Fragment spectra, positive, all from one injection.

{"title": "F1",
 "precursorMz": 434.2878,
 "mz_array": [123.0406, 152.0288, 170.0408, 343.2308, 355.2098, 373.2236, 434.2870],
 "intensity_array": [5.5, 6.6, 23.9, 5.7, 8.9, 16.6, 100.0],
 "annotation": ["C5H8NaO2+", "", "C5H9NNaO4+", "", "", "", "C23H41NNaO5+ (precursor)"]}
Interpretation: Tentative composition C23H41NNaO5+. A better scan would help confirm this. Estimated probability 0.77. tR 7.3 min.

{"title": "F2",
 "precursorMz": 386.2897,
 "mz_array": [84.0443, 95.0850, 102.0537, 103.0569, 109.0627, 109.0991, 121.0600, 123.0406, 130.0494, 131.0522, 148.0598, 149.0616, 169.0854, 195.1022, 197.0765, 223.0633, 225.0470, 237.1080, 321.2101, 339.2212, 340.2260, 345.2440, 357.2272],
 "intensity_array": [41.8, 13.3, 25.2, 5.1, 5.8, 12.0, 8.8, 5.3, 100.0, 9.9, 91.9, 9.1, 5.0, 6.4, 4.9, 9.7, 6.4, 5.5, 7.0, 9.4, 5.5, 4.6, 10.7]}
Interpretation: Small ions: 130.0494 C5H8NO3+, 102.0537 C4H8NO2+, 95.0850 C7H11+, 84.0443 C4H6NO+. tR 7.1 min.

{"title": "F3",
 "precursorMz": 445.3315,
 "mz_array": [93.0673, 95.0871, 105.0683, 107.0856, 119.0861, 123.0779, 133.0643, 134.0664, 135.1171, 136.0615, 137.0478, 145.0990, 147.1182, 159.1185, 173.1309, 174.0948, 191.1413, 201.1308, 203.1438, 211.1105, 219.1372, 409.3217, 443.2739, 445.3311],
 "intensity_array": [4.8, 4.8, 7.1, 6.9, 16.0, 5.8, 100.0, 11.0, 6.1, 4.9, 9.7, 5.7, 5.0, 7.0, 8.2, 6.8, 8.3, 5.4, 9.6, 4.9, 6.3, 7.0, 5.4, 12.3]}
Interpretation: Small ions: 135.1171 C10H15+, 107.0856 C8H11+. tR 5.1 min.

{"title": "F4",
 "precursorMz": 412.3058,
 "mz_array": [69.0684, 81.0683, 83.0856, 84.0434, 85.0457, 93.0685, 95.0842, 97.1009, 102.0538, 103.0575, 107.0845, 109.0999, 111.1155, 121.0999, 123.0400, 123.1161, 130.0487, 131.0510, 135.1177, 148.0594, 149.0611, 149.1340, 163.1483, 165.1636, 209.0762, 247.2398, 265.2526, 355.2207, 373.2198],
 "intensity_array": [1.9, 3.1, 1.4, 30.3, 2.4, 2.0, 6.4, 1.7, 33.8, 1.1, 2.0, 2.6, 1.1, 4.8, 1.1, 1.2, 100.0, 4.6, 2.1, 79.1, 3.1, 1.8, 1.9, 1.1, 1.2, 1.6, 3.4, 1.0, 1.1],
 "annotation": ["", "", "", "C4H6NO+", "", "", "C7H11+", "", "C4H8NO2+", "", "", "", "", "C9H13+", "", "", "C5H8NO3+", "", "", "C5H10NO4+", "", "", "", "", "", "", "", "", ""]}
Interpretation: Tentatively the lipid FA 18:1 amide of glutamic acid (C23H41NO5, [M+H]+). Estimated probability 0.52. tR 7.4 min.

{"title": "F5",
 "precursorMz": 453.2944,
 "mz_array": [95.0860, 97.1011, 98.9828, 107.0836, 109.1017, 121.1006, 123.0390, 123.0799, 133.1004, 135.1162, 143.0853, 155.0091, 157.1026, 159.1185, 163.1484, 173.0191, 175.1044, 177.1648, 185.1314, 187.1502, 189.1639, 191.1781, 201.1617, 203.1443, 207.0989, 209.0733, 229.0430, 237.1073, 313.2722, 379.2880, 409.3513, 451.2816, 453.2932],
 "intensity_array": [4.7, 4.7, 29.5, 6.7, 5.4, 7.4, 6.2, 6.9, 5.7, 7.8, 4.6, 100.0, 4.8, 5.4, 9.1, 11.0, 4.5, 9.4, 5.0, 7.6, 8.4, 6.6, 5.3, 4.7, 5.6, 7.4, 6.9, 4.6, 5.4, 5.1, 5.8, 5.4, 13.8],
 "annotation": ["C7H11+", "C7H13+", "H4O4P+", "", "C8H13+", "C9H13+", "", "C8H11O+", "C10H13+", "C10H15+", "C11H11+", "C3H8O5P+", "", "", "", "C3H10O6P+", "", "", "C14H17+", "", "C14H21+", "C14H23+", "C15H21+", "", "C12H15O3+", "", "", "", "C19H37O3+ loss of C3H9O4P", "", "", "", "C22H46O7P+ (precursor)"]}
Interpretation: Tentatively the lipid LPA 19:0 (C22H45O7P, [M+H]+). Estimated probability 0.64. tR 6.6 min.

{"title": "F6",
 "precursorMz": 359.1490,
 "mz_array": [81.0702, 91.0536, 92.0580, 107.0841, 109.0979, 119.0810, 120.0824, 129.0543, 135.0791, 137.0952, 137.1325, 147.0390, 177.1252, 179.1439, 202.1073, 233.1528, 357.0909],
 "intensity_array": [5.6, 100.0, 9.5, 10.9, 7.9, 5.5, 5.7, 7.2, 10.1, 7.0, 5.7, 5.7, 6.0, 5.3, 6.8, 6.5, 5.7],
 "annotation": ["C6H9+", "C7H7+", "", "C8H11+", "", "", "", "C6H9O3+", "C9H11O+", "C9H13O+", "C10H17+", "", "C12H17O+ loss of C8H6O5", "", "", "", ""]}
Interpretation: Tentative composition C20H23O6+. Estimated probability 0.74. tR 4.7 min.

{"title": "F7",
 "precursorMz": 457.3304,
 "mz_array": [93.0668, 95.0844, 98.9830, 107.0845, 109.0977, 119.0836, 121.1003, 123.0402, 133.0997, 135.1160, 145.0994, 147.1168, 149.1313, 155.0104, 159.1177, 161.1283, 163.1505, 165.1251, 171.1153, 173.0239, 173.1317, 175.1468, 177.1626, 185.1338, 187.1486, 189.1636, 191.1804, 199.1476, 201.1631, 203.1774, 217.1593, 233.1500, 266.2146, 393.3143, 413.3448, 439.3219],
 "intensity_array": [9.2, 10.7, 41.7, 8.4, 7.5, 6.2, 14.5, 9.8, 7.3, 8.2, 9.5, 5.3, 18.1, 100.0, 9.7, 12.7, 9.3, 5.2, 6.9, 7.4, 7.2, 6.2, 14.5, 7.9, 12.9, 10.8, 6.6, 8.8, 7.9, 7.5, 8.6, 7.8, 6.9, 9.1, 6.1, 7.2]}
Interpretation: Tentative composition C29H45O4+. Some main peaks are unassigned, so the spectrum may be mixed. tR 6.5 min.

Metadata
Sample origin: Ceratotherium simum simum
Instrument: maXis
Preparation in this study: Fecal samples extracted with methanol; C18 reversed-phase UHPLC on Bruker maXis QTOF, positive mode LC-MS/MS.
Material: feces
Extract: methanol
Method: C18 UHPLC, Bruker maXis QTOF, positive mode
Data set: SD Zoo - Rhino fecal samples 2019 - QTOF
